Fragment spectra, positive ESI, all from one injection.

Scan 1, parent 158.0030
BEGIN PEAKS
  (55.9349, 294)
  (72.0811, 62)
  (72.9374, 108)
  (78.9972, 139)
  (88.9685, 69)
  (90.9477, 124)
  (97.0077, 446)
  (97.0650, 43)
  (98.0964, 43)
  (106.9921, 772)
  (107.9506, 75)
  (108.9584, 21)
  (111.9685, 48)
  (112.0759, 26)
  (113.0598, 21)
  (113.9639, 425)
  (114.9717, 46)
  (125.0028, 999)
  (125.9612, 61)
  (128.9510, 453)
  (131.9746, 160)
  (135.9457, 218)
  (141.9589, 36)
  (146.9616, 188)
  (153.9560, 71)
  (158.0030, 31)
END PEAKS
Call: Reads as iron adduct ion (FeC5H10O2+). This scan alone may not settle the call. It comes off at 129 s.

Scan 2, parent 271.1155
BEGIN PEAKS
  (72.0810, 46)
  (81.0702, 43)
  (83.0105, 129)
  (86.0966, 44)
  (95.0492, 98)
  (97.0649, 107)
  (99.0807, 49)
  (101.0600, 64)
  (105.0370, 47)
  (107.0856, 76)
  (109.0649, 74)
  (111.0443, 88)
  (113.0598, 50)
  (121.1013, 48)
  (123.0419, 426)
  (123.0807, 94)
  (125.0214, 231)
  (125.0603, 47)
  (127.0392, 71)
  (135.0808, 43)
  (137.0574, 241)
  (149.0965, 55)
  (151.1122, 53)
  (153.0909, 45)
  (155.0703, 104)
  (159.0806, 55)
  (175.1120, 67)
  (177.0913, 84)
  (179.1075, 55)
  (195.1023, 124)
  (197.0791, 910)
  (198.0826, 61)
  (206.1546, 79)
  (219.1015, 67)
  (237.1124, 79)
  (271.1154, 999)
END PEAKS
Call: Likely formula C11H20O6 ([M+Na]+, ion C11H20NaO6+). It comes off at 148 s.
Peak assignments: 81.0702 C6H9+; 83.0105 C2H4NaO2+; 95.0492 C6H7O+; 97.0649 C6H9O+; 99.0807 C6H11O+; 101.0600 C5H9O2+; 107.0856 C8H11+; 109.0649 C7H9O+; 111.0443 C6H7O2+; 113.0598 C6H9O2+; 121.1013 C9H13+; 123.0419 C5H8NaO2+; 123.0807 C8H11O+; 125.0214 C4H6NaO3+; 125.0603 C7H9O2+; 127.0392 C6H7O3+; 135.0808 C9H11O+; 137.0574 C6H10NaO2+; 149.0965 C10H13O+; 151.1122 C10H15O+; 153.0909 C9H13O2+; 155.0703 C8H11O3+; 177.0913 C11H13O2+; 179.1075 C11H15O2+; 195.1023 C11H15O3+; 197.0791 C8H14NaO4+; 271.1154 precursor

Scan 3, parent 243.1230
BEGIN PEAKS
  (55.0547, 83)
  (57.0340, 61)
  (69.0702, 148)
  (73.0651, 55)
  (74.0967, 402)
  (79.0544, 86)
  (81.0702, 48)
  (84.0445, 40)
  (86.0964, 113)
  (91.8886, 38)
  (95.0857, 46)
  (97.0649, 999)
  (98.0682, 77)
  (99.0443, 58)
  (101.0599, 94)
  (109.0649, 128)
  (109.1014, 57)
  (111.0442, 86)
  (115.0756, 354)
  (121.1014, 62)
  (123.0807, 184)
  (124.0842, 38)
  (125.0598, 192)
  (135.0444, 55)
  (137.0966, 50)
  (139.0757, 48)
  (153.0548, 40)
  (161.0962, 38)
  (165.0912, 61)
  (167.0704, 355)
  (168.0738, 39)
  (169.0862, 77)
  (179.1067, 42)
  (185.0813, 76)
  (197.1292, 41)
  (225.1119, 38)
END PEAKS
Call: Mass differences fit C6H10O4 to 97.0649. Fragments with one fitting formula: 137.0966 C9H13O+, 125.0598 C7H9O2+, 123.0807 C8H11O+, 121.1014 C9H13+, 115.0756 C6H11O2+, 111.0442 C6H7O2+, 109.1014 C8H13+, 109.0649 C7H9O+, 101.0599 C5H9O2+, 99.0443 C5H7O2+, 97.0649 C6H9O+, 86.0964 C5H12N+, 79.0544 C6H7+, 74.0967 C4H12N+, 73.0651 C4H9O+, 69.0702 C5H9+, 57.0340 C3H5O+, 55.0547 C4H7+. It comes off at 147 s.

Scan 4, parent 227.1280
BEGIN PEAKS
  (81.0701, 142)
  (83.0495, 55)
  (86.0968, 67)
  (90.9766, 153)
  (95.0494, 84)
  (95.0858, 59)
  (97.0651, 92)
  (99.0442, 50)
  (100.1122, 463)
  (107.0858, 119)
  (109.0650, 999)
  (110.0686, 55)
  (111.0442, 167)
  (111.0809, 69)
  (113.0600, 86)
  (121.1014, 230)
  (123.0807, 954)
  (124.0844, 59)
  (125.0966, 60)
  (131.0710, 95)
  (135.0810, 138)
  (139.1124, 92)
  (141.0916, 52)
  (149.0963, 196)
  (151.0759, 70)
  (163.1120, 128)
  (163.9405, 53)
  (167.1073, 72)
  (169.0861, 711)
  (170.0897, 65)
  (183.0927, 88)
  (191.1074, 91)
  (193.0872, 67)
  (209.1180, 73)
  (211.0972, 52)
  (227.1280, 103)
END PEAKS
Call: Likely formula C12H18O4 ([M+H]+, ion C12H19O4+). It comes off at 140 s.
Peak assignments: 81.0701 C6H9+; 83.0495 C5H7O+; 95.0494 C6H7O+; 95.0858 C7H11+; 97.0651 C6H9O+; 99.0442 C5H7O2+; 107.0858 C8H11+; 109.0650 C7H9O+; 111.0442 C6H7O2+; 111.0809 C7H11O+; 113.0600 C6H9O2+; 121.1014 C9H13+; 123.0807 C8H11O+; 125.0966 C8H13O+; 131.0710 C6H11O3+; 135.0810 C9H11O+; 139.1124 C9H15O+; 141.0916 C8H13O2+; 149.0963 C10H13O+; 151.0759 C9H11O2+; 163.1120 C11H15O+; 167.1073 C10H15O2+; 169.0861 C9H13O3+; 191.1074 C12H15O2+; 193.0872 C11H13O3+; 209.1180 C12H17O3+; 211.0972 C11H15O4+; 227.1280 precursor

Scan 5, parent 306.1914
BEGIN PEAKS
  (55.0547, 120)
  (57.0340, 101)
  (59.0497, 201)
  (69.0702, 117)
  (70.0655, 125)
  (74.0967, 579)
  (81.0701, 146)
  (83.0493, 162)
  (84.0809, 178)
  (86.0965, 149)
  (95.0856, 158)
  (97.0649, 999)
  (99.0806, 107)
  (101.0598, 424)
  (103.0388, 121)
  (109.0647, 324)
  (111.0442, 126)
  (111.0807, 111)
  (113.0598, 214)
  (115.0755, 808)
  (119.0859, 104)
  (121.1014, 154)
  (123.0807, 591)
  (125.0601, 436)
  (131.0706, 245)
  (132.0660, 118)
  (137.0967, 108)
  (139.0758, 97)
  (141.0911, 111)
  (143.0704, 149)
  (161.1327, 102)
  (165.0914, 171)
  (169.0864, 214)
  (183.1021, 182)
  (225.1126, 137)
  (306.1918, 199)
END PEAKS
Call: Best ion formula, uncertain: C14H28NO6+. It comes off at 147 s.
Peak assignments: 55.0547 C4H7+; 57.0340 C3H5O+; 59.0497 C3H7O+; 69.0702 C5H9+; 81.0701 C6H9+; 83.0493 C5H7O+; 95.0856 C7H11+; 97.0649 C6H9O+; 99.0806 C6H11O+; 101.0598 C5H9O2+; 103.0388 C4H7O3+; 109.0647 C7H9O+; 111.0442 C6H7O2+; 111.0807 C7H11O+; 113.0598 C6H9O2+; 115.0755 C6H11O2+; 119.0859 C9H11+; 121.1014 C9H13+; 123.0807 C8H11O+; 125.0601 C7H9O2+; 131.0706 C6H11O3+; 137.0967 C9H13O+; 139.0758 C8H11O2+; 141.0911 C8H13O2+; 143.0704 C7H11O3+; 161.1327 C12H17+; 165.0914 C10H13O2+; 225.1126 C12H17O4+; 306.1918 precursor

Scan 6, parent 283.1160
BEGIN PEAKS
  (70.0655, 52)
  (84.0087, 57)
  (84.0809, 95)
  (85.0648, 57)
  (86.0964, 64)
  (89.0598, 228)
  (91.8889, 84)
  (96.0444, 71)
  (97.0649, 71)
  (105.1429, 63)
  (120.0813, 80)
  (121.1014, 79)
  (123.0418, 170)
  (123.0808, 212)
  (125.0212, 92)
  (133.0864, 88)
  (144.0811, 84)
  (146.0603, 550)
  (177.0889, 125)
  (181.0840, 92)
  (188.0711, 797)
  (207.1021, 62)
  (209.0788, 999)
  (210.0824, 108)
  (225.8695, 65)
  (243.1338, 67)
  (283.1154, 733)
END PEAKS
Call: Likely formula C12H20O6 ([M+Na]+, ion C12H20NaO6+). It comes off at 139 s.
Peak assignments: 85.0648 C5H9O+; 89.0598 C4H9O2+; 97.0649 C6H9O+; 121.1014 C9H13+; 123.0418 C5H8NaO2+; 123.0808 C8H11O+; 125.0212 C4H6NaO3+; 133.0864 C6H13O3+; 177.0889 C9H14NaO2+; 181.0840 C8H14NaO3+; 207.1021 C12H15O3+; 209.0788 C9H14NaO4+; 283.1154 precursor

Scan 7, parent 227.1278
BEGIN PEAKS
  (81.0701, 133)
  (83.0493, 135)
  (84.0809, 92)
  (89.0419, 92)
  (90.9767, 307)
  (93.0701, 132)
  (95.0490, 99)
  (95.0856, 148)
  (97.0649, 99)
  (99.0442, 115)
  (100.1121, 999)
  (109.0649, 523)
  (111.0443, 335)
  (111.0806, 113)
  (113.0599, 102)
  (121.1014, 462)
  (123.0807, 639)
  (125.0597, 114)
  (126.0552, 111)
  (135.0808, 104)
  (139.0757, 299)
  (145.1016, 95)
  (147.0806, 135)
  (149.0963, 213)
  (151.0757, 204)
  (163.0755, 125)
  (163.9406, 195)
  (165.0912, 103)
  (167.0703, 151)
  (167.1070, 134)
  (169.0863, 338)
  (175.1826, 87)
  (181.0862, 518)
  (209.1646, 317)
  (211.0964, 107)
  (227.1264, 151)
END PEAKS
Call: Likely formula C12H18O4 ([M+H]+, ion C12H19O4+). It comes off at 127 s.
Peak assignments: 81.0701 C6H9+; 83.0493 C5H7O+; 93.0701 C7H9+; 95.0490 C6H7O+; 95.0856 C7H11+; 97.0649 C6H9O+; 99.0442 C5H7O2+; 109.0649 C7H9O+; 111.0443 C6H7O2+; 111.0806 C7H11O+; 113.0599 C6H9O2+; 121.1014 C9H13+; 123.0807 C8H11O+; 125.0597 C7H9O2+; 135.0808 C9H11O+; 139.0757 C8H11O2+; 145.1016 C11H13+; 147.0806 C10H11O+; 149.0963 C10H13O+; 151.0757 C9H11O2+; 163.0755 C10H11O2+; 165.0912 C10H13O2+; 167.0703 C9H11O3+; 167.1070 C10H15O2+; 169.0863 C9H13O3+; 181.0862 C10H13O3+; 211.0964 C11H15O4+; 227.1264 precursor

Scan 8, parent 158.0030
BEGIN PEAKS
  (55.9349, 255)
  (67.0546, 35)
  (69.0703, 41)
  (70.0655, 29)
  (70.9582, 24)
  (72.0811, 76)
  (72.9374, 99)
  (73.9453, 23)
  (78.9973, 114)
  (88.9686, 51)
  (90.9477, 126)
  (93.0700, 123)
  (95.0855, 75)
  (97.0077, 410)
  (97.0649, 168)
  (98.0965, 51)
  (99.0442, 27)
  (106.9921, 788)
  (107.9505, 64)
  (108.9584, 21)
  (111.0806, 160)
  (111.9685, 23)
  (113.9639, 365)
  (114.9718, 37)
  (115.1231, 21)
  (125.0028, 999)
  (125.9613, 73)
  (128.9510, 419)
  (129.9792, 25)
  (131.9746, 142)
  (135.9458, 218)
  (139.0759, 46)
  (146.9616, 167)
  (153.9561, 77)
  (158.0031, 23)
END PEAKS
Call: Reads as iron adduct ion (FeC5H10O2+). This scan alone may not settle the call. It comes off at 142 s.

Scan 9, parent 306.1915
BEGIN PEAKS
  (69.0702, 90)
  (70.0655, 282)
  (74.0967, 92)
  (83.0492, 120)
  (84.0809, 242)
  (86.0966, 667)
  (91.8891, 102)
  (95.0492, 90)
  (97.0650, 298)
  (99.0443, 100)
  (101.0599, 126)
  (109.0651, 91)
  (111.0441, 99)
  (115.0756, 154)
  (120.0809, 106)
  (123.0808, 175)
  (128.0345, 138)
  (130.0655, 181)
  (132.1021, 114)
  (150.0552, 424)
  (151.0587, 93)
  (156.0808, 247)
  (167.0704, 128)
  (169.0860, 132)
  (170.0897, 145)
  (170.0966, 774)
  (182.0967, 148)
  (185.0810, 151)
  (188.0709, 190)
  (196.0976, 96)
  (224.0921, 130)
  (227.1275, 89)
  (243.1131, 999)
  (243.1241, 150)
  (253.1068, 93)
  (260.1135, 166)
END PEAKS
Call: Best ion formula, uncertain: C14H28NO6+. This scan alone may not settle the call. It comes off at 134 s.
Peak assignments: 69.0702 C5H9+; 83.0492 C5H7O+; 95.0492 C6H7O+; 97.0650 C6H9O+; 99.0443 C5H7O2+; 101.0599 C5H9O2+; 109.0651 C7H9O+; 111.0441 C6H7O2+; 115.0756 C6H11O2+; 123.0808 C8H11O+; 150.0552 C8H8NO2+; 156.0808 C11H10N+; 167.0704 C9H11O3+; 227.1275 C12H19O4+; 243.1241 C12H19O5+

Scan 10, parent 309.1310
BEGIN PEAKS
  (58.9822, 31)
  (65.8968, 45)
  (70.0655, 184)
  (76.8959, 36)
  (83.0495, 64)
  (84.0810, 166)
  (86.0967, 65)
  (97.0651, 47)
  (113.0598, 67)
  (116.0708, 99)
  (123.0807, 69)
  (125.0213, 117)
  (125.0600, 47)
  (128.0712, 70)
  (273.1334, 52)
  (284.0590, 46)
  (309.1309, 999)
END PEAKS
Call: Fragments with one fitting formula: 128.0712 C6H10NO2+, 125.0600 C7H9O2+, 123.0807 C8H11O+, 116.0708 C5H10NO2+, 113.0598 C6H9O2+, 97.0651 C6H9O+, 86.0967 C5H12N+, 84.0810 C5H10N+, 83.0495 C5H7O+, 70.0655 C4H8N+. Often a marker: 86.0967 (leucine or isoleucine immonium), 84.0810 (lysine or pipecolate immonium), 70.0655 (proline immonium); isomers are possible. It comes off at 135 s.

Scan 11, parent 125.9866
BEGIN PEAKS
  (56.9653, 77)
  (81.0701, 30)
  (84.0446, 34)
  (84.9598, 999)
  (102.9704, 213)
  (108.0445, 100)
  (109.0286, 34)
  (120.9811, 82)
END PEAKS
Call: Reads as calcium adduct ion (CaC3H4NO2+). It comes off at 139 s.

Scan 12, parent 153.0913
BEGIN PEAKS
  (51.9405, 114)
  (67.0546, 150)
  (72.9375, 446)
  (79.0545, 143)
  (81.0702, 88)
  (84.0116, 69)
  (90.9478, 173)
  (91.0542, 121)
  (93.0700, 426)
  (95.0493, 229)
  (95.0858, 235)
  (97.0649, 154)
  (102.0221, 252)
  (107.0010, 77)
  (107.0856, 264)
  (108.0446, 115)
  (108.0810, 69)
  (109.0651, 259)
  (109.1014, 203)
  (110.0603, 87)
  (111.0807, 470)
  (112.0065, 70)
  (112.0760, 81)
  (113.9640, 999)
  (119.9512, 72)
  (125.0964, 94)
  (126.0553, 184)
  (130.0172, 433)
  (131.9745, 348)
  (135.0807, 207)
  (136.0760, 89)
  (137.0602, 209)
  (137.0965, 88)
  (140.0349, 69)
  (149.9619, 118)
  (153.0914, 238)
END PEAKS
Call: Likely formula C9H12O2 ([M+H]+, ion C9H13O2+). It comes off at 135 s.

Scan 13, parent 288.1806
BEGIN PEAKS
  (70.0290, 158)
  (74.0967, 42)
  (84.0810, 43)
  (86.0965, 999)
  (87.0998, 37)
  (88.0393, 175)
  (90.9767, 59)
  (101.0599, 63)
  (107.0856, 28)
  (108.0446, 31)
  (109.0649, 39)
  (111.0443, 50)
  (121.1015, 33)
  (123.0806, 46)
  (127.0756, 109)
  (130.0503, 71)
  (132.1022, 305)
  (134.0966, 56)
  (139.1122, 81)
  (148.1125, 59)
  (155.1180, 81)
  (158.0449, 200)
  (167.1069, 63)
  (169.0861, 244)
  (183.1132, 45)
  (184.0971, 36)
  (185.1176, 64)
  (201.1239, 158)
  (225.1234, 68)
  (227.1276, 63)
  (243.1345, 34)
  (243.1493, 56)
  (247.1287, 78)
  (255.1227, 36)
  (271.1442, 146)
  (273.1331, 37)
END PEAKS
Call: Tentatively Asp-C10:0, CCCCCCCCCC(=O)NC(CC(=O)O)C(=O)O or a related isomer (C14H25NO5, [M+H]+). It comes off at 134 s.
Peak assignments: 70.0290 C3H4NO+; 74.0967 C4H12N+; 84.0810 C5H10N+; 86.0965 C5H12N+; 88.0393 C3H6NO2+; 101.0599 C5H9O2+; 111.0443 C6H7O2+; 123.0806 C8H11O+; 127.0756 C7H11O2+; 130.0503 C5H8NO3+; 132.1022 C6H14NO2+; 134.0966 C9H12N+; 139.1122 C9H15O+; 148.1125 C10H14N+; 158.0449 C6H8NO4+; 167.1069 C10H15O2+; 169.0861 C9H13O3+; 185.1176 C10H17O3+; 227.1276 C12H19O4+

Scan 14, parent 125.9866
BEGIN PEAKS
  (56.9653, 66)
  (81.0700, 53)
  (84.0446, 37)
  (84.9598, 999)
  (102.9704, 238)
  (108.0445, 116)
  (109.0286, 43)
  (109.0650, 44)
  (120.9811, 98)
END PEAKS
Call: Reads as calcium adduct ion (CaC3H4NO2+). It comes off at 128 s.

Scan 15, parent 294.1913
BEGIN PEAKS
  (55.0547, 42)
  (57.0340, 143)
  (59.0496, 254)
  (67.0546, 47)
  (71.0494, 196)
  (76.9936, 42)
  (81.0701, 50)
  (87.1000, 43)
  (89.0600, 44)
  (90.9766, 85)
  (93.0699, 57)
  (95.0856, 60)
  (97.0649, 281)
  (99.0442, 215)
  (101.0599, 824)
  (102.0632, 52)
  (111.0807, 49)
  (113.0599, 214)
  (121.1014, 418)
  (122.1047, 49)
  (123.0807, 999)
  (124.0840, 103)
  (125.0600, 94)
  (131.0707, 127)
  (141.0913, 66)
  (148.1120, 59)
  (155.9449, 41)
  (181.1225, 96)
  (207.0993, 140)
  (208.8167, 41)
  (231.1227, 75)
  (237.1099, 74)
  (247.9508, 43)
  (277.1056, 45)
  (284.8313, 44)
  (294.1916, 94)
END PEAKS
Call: Likely formula C13H24O6 ([M+NH4]+, ion C13H28NO6+). It comes off at 148 s.
Peak assignments: 55.0547 C4H7+; 57.0340 C3H5O+; 59.0496 C3H7O+; 67.0546 C5H7+; 71.0494 C4H7O+; 81.0701 C6H9+; 89.0600 C4H9O2+; 93.0699 C7H9+; 95.0856 C7H11+; 97.0649 C6H9O+; 99.0442 C5H7O2+; 101.0599 C5H9O2+; 111.0807 C7H11O+; 113.0599 C6H9O2+; 121.1014 C9H13+; 123.0807 C8H11O+; 125.0600 C7H9O2+; 131.0707 C6H11O3+; 141.0913 C8H13O2+; 181.1225 C11H17O2+; 231.1227 C11H19O5+; 294.1916 precursor

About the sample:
Source: Mus musculus
Acquired on: Q Exactive
Study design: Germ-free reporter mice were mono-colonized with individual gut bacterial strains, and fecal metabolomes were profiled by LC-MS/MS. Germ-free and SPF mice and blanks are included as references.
Sample metadata: treatment: mono-colonized with Paraprevotella clara; material: feces
Project: Mono-Colonized GF Reporter Mice
